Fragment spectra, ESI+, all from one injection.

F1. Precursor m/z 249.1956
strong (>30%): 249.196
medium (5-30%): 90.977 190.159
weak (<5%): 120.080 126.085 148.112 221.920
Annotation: Tentative composition C15H25N2O+. This scan alone may not settle the call. Retention 11.8 min.

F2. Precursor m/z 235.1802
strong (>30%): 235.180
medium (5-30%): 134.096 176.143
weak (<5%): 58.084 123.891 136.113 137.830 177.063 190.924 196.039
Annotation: Ion formula C14H23N2O+; adduct and structure open. This scan alone may not settle the call. Retention 11.7 min.
Fragment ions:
- 235.180 = C14H23N2O+ (precursor)
- 176.143 = C12H18N+ (C2H5NO lost)
- 136.113 = C9H14N+ (C5H9NO lost)
- 134.096 = C9H12N+ (C5H11NO lost)
Candidates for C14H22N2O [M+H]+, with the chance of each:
- CC(=O)NCCCCNCCc1ccccc1 (0.07)
- CC(=O)NCCCCCNCc1ccccc1 (0.05)
- CC(CC(N)=O)NC(C)(C)Cc1ccccc1 (in silico) (0.03)
- none of these (0.85)

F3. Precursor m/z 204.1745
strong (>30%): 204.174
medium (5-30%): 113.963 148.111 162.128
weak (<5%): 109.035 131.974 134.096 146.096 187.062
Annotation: Tentative composition C14H22N+. Retention 11.7 min.
Fragment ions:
- 204.174 = C14H22N+ (precursor)
- 162.128 = C11H16N+ (C3H6 lost)
- 148.111 = C10H14N+ (C4H8 lost)
- 146.096 = C10H12N+ (C4H10 lost)
- 134.096 = C9H12N+ (C5H10 lost)

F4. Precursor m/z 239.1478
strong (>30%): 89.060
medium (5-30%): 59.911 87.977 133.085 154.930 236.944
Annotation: Ranked ion formulas (unconfirmed): C10H23O6+, score 0.14. Retention 11.7 min.

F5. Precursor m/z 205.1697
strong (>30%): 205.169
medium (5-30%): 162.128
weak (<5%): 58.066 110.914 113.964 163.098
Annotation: Likely formula C13H20N2 ([M+H]+, ion C13H21N2+). Retention 11.7 min.
Fragment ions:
- 205.169 = C13H21N2+ (precursor)
- 162.128 = C11H16N+ (C2H5N lost)
- 58.066 = C3H8N+ (C10H13N lost)

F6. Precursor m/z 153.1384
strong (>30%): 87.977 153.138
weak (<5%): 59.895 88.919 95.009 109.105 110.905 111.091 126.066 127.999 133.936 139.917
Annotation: Tentative composition C9H17N2+. This scan alone may not settle the call. Retention 11.7 min.

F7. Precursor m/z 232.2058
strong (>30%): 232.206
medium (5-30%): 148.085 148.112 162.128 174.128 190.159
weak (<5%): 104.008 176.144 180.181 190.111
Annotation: Likely formula C16H25N ([M+H]+, ion C16H26N+). Retention 11.7 min.
Fragment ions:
- 232.206 = C16H26N+ (precursor)
- 190.159 = C13H20N+ (C3H6 lost)
- 176.144 = C12H18N+ (C4H8 lost)
- 174.128 = C12H16N+ (C4H10 lost)
- 162.128 = C11H16N+ (C5H10 lost)
- 148.112 = C10H14N+ (C6H12 lost)

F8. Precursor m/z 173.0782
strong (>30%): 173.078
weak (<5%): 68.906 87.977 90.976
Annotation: Reads as inorganic or metal-containing ion. This scan alone may not settle the call. Retention 11.7 min.

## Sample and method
Instrument: Q Exactive
Method: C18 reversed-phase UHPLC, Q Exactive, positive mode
Run type: blank
Title: SEED - Rat Cecum
MassIVE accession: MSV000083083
